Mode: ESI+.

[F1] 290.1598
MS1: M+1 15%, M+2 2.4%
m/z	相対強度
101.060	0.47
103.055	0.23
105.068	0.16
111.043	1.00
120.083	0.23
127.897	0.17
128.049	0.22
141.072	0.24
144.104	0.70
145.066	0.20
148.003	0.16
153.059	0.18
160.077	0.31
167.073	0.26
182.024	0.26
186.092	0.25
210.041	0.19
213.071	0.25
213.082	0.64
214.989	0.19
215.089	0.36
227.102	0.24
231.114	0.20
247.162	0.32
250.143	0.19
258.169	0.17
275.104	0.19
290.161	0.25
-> Tentative composition C13H24NO6+. This scan alone may not settle the call. Much of the strong signal is not assigned to this ion. RT 108 s. Energy setting: 15.

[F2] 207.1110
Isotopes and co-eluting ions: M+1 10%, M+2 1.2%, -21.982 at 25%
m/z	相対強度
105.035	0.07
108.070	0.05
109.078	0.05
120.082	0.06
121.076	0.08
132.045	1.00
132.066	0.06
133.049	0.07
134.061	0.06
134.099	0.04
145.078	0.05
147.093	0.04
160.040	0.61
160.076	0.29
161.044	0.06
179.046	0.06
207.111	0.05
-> Fragments with one fitting formula: 132.066 C5H10NO3+. Tentative formulas, best first: C11H15N2O2+ (score 0.29, explains 54%). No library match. RT 117 s. Energy setting: 15.

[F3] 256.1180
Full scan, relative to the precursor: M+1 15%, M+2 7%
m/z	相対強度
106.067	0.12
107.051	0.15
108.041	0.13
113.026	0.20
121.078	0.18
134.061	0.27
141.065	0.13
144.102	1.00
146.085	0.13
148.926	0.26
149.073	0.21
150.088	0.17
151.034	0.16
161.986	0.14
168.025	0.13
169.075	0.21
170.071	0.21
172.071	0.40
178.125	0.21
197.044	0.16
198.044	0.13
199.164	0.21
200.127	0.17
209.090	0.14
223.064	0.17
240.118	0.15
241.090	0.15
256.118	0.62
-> Mass differences fit C3H9N to 197.044. No confident formula. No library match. RT 109 s. Energy setting: 15.

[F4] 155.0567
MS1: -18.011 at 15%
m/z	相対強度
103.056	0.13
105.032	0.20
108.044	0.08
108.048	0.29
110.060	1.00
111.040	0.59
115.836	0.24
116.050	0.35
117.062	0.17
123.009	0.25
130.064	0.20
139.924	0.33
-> Ion formula C5H7N4O2+; adduct and structure open. Possibly formed in the source. Much of the strong signal is not assigned to this ion. RT 99 s. Energy setting: 15.

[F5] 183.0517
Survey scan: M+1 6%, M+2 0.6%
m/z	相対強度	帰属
124.012	0.06
126.030	0.47	C4H4N3O2+
128.046	0.07	C4H6N3O2+
152.009	0.19
155.056	1.00	C5H7N4O2+
156.061	0.07
183.051	0.83	C6H7N4O3+ precursor
-> C6H7N4O3+; most likely C6H6N4O3 as [M+H]+. No structure assigned. This scan alone may not settle the call. Confidence 0.93. RT 98 s. Energy setting: 15.
Structure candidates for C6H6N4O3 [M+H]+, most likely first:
- 1-methyluric acid, Cn1c(=O)[nH]c2[nH]c(=O)[nH]c2c1=O 0.44
- CN1C(=O)NC(=N)C(=NC=O)C1=O 0.11
- 2-methoxy-7,9-dihydro-1H-purine-6,8-dione, COc1nc2[nH]c(=O)[nH]c2c(=O)[nH]1 0.05
- other 0.40

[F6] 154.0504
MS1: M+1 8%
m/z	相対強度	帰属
108.044	0.33	C6H6NO+
109.041	0.02
109.050	0.04
110.061	0.11	C6H8NO+
112.037	0.01
126.057	0.02
127.054	0.03
128.063	0.02
135.029	0.02
139.003	0.17
139.084	0.02
140.006	0.03
144.841	0.02
154.050	1.00	C7H8NO3+ precursor
-> Tentative composition C7H8NO3+. Confidence 0.87. RT 102 s. Energy setting: 15.
Structure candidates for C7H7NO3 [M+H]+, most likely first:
- 3-hydroxy-2-methylidene-1H-pyridine-4-carboxylic acid, C=C1NC=CC(C(=O)O)=C1O 0.06
- 5-hydroxy-6-methylpyridine-3-carboxylic acid, Cc1ncc(C(=O)O)cc1O 0.04
- N=C1C(=C(O)O)C=CC2OC12 (in silico) 0.03
- other 0.87

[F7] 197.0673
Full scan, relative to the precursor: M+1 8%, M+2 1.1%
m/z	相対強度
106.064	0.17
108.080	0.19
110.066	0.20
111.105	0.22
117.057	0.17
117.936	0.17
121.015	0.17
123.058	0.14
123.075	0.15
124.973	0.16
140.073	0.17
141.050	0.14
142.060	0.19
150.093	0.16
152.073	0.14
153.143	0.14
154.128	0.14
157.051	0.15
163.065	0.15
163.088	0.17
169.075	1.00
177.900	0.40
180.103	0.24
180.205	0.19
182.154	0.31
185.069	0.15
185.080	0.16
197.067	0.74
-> Ion formula C7H9N4O3+; adduct and structure open. This scan alone may not settle the call. Much of the strong signal is not assigned to this ion. RT 111 s. Energy setting: 15.

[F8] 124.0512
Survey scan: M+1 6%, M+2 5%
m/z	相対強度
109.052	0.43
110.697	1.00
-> Tentative composition C5H6N3O+. Possibly formed in the source. Much of the strong signal is not assigned to this ion. RT 100 s. Energy setting: 15.

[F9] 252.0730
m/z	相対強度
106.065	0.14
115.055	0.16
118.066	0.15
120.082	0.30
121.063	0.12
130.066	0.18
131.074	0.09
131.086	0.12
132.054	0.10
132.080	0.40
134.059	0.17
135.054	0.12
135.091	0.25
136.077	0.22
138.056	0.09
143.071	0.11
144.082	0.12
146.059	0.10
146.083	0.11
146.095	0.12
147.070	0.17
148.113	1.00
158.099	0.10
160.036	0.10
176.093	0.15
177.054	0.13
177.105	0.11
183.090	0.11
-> Tentative composition C9H10N5O4+. This scan alone may not settle the call. RT 112 s. Energy setting: 15.

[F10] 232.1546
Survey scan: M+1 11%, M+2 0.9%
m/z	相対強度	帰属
104.050	0.03	C7H6N+
108.078	0.05
118.055	0.05
119.059	0.03
120.975	0.03
128.059	0.03
129.070	0.04	C10H9+
129.078	0.21
131.050	0.05
132.063	0.03
133.054	0.04
135.081	0.03	C9H11O+
136.008	0.04
143.049	0.04
143.088	0.04
144.102	0.71	C7H14NO2+
145.108	0.09
147.046	0.04
170.083	0.05
173.081	0.24	C8H13O4+
174.085	0.04
175.075	0.07
177.056	0.13
186.090	0.04
204.099	0.04
216.064	0.03
222.166	0.04
232.156	1.00	C11H22NO4+ precursor
-> Tentative composition C11H22NO4+. Confidence 0.87. RT 115 s. Energy setting: 15.

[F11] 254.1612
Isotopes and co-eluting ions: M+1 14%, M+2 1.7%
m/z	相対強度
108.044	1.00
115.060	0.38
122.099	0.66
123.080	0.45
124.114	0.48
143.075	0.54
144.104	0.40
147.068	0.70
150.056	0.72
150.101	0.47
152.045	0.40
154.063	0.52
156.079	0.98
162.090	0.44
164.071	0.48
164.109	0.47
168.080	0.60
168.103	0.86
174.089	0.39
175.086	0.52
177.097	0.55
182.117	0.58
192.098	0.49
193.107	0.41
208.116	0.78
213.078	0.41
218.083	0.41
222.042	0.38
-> Ion formula C11H20N5O2+; adduct and structure open. This scan alone may not settle the call. RT 105 s. Energy setting: 15.

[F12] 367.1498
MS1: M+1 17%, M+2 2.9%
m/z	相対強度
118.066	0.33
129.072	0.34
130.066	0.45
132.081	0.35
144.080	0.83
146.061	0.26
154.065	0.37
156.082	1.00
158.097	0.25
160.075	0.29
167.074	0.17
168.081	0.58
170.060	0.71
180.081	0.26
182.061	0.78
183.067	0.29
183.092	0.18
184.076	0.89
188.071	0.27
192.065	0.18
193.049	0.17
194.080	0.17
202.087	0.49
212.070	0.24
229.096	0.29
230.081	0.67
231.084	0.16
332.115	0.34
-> Possibly a dimer of the ion at 184.076. Mass differences fit H2O + NH3 to 332.115. Tentative formulas, best first: C17H23N2O7+ (score 0.68, explains 96%); C14H27N2O7S+ (score 0.09, explains 96%). Top candidate: [M+H]+ of C17H22N2O7. If C17H23N2O7+: fragment formulas: 332.115 C17H18NO6+, 230.081 C13H12NO3+, 229.096 C13H13N2O2+, 202.087 C12H12NO2+, 194.080 C10H12NO3+, 193.049 C10H9O4+, 192.065 C10H10NO3+, 188.071 C11H10NO2+, 184.076 C12H10NO+, 183.092 C12H11N2+, 182.061 C12H8NO+, 180.081 C13H10N+, 170.060 C11H8NO+, 168.081 C12H10N+, 160.075 C10H10NO+, 158.097 C11H12N+, 156.082 C11H10N+, 154.065 C11H8N+, 146.061 C9H8NO+, 144.080 C10H10N+, 132.081 C9H10N+, 130.066 C9H8N+, 118.066 C8H8N+. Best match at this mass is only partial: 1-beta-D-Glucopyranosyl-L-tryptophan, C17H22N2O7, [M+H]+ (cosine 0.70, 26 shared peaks). RT 107 s. Energy setting: 15.

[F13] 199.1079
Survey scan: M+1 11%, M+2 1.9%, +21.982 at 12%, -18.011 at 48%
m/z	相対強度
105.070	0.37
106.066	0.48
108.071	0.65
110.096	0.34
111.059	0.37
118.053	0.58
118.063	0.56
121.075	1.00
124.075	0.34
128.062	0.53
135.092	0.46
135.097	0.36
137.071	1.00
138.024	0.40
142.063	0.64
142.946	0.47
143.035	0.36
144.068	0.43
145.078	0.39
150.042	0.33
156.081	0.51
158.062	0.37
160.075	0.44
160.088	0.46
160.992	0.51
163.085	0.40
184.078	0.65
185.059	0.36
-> Tentative composition C9H15N2O3+. RT 108 s. Energy setting: 15.

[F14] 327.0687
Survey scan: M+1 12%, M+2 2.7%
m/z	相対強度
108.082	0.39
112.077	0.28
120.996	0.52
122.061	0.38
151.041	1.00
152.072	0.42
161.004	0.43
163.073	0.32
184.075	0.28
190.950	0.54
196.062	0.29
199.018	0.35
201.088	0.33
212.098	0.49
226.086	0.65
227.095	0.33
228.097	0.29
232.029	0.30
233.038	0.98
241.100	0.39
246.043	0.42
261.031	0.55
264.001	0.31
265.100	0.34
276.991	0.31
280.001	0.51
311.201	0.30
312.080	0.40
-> Fragments with one fitting formula: 152.072 C8H10NO2+, 112.077 C6H10NO+. No confident formula. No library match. RT 117 s. Energy setting: 15.

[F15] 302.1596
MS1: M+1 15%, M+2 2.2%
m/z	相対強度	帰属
101.060	0.15	C5H9O2+
111.026	0.06
113.022	0.06
113.060	0.53	C6H9O2+
114.063	0.09
120.080	0.05	C8H10N+
122.977	0.07
123.043	0.10	C7H7O2+
127.040	0.06	C6H7O3+
128.061	0.06
129.055	0.74	C6H9O3+
129.082	0.07
130.061	0.09
137.074	0.10
138.038	0.06
138.056	0.13	C7H8NO2+
139.006	0.06
144.105	0.27
146.061	0.05	C9H8NO+
169.100	0.10
192.124	0.06	C8H18NO4+
197.084	0.16
215.069	0.08
219.016	0.06
225.074	0.10	C11H13O5+
243.044	0.05
285.162	0.06
302.159	1.00	C14H24NO6+ precursor
-> Tentative composition C14H24NO6+. Confidence 0.84. RT 111 s. Energy setting: 15.

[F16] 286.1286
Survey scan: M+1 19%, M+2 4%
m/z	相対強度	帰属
114.936	0.09
125.024	1.00	C6H5O3+
132.043	0.11	C8H6NO+
136.014	0.14
136.041	0.09
144.103	0.32	C7H14NO2+
153.041	0.14
158.096	0.10	C11H12N+
158.143	0.08
161.006	0.10
161.049	0.13
161.073	0.11
181.988	0.12
186.091	0.28	C12H12NO+
187.007	0.08
209.047	0.12
214.087	0.49	C13H12NO2+
215.085	0.12
220.999	0.14
229.108	0.13	C11H17O5+
229.116	0.24
229.886	0.09
232.082	0.09	C9H14NO6+
239.113	0.09
246.867	0.12
256.916	0.10
266.080	0.12
286.126	0.10	C13H20NO6+ precursor
-> C13H20NO6+; most likely C13H19NO6 as [M+H]+. No structure assigned. This scan alone may not settle the call. Confidence 0.75. RT 99 s. Energy setting: 15.
Structure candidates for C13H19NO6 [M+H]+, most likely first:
- 5-hydroxymethyl-2-furoylcarnitine, C[N+](C)(C)CC(CC(=O)[O-])OC(=O)c1ccc(CO)o1 0.37
- other 0.63

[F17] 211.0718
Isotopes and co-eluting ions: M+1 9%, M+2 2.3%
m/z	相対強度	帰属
109.052	0.08
109.077	0.05	C6H9N2+
137.071	0.06	C7H9N2O+
138.055	0.10	C7H8NO2+
139.003	0.08
150.043	0.21
165.066	1.00	C8H9N2O2+
166.068	0.07
170.080	0.35
185.101	0.06
211.073	0.12	C9H11N2O4+ precursor
-> C9H11N2O4+; most likely C9H10N2O4 as [M+H]+. No structure assigned. Confidence 0.80. RT 107 s. Energy setting: 15.
Structure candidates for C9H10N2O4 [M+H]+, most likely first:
- 2-[(1-methyl-6-oxopyridine-3-carbonyl)amino]acetic acid, Cn1cc(C(=O)NCC(=O)O)ccc1=O 0.12
- other 0.88

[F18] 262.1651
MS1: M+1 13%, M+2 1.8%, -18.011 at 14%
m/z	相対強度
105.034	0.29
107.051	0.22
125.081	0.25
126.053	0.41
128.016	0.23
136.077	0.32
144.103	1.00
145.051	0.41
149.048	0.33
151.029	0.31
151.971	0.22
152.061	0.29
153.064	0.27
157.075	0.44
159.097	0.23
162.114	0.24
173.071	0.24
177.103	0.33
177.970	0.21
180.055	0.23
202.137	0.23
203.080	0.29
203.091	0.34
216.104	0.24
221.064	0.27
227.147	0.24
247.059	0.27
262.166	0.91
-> Tentative composition C12H24NO5+. This spectrum alone may not be enough to confirm it. Much of the strong signal is not assigned to this ion. RT 103 s. Energy setting: 15.

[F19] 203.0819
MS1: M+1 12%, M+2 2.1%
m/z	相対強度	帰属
130.065	1.00	C9H8N+
131.063	0.04
131.070	0.14
141.052	0.04
143.065	0.05
144.044	0.04	C9H6NO+
146.097	0.06
157.078	0.27
158.077	0.07
160.077	0.05	C10H10NO+
164.985	0.04
173.025	0.04
173.086	0.05
178.084	0.08
183.054	0.08
186.093	0.09
-> C11H11N2O2+; most likely C11H10N2O2 as [M+H]+. No structure assigned. Confidence 0.80. RT 96 s. Energy setting: 15.

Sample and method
Instrument: Waters SYNAPT G2-S
